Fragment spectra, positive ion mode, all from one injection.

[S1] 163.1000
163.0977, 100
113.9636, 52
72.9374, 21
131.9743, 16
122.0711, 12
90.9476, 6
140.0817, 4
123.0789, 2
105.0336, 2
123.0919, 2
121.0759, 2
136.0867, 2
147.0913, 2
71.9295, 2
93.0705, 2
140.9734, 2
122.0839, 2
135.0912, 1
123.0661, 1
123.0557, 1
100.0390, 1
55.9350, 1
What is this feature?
Formula: undetermined. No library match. Retention time: 8.9 min.

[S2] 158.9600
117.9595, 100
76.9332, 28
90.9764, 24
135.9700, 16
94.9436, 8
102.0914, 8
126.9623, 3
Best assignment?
Reads as inorganic or metal-containing ion. Retention time: 9.0 min.

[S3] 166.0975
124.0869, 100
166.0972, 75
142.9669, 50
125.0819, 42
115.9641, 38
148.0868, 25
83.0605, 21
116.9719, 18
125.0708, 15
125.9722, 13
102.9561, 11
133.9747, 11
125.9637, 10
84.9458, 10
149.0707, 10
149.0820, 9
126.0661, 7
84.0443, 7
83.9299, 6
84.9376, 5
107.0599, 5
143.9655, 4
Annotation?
Likely formula C8H11N3O ([M+H]+, ion C8H12N3O+). Retention time: 9.0 min.

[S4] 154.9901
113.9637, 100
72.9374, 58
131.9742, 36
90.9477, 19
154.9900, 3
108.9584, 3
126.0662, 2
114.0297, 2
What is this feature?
Reads as inorganic or metal-containing ion. Retention time: 9.0 min.

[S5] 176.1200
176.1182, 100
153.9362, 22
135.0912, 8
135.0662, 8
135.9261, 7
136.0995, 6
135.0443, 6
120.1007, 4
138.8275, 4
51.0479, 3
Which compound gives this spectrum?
Formula: undetermined. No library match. Retention time: 8.8 min.

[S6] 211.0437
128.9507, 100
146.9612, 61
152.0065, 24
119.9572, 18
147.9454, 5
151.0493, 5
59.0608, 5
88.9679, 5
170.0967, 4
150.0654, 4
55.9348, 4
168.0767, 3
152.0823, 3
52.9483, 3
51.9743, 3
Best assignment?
Reads as inorganic or metal-containing ion. Retention time: 8.8 min.

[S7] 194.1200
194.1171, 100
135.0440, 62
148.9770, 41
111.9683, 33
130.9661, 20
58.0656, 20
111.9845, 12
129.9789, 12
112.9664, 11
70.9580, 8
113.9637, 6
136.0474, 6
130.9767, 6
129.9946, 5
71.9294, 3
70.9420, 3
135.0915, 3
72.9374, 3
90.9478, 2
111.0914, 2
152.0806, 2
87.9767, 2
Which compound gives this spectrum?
Likely formula C11H15NO2 ([M+H]+, ion C11H16NO2+). Retention time: 8.9 min.

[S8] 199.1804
74.0966, 100 C4H12N+
117.9595, 78
199.1810, 31 C11H23N2O+ (precursor)
135.9702, 28
100.0756, 28 C5H10NO+ (loss of C6H13N)
158.1538, 9 C9H20NO+ (loss of C2H3N)
115.9638, 7
76.9331, 5
59.9634, 4
83.8744, 4
90.9765, 4
Identity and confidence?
Likely formula C11H22N2O ([M+H]+, ion C11H23N2O+). Likely class: Organic carbonic acids and derivatives. Retention time: 8.9 min.
Chance of each structure for C11H22N2O [M+H]+: 3-cyclohexyl-1,1-diethylurea, CCN(CC)C(=O)NC1CCCCC1, p=49%; none of these, p=51%

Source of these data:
Organism: Rattus
MS platform: Q Exactive
Preparation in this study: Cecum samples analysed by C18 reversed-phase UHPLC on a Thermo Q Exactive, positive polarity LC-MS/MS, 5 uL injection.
Material: cecum
Method: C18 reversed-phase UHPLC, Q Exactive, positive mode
Study: SEED - Rat Cecum
Accession: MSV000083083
